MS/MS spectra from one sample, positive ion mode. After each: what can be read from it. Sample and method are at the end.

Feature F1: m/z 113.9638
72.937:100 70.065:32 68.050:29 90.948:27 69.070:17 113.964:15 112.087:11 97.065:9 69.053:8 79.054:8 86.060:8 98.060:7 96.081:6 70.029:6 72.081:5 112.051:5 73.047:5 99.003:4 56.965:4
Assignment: Reads as iron adduct ion (FeC2H4NO+). RT = 120 s Collision energy 40.

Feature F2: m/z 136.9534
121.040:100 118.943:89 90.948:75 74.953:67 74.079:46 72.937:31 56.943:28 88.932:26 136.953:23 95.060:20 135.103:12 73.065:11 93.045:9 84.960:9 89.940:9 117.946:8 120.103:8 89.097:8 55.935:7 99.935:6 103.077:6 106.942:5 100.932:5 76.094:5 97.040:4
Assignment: Reads as iron adduct ion (FeCH5O4+). RT = 120 s Collision energy 40.

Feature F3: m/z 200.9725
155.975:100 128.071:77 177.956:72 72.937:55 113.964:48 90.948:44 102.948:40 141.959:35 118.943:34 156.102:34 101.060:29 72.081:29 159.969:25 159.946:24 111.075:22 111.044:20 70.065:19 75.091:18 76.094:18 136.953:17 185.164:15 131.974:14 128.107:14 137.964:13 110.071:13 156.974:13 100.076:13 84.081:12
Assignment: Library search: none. No formula scored well. The spectrum may be mixed. RT = 119 s Collision energy 40.

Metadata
Sample origin: Caenorhabditis elegans
Treatment: heat shock
Method: positive mode
Extract: Unfractionated
Project: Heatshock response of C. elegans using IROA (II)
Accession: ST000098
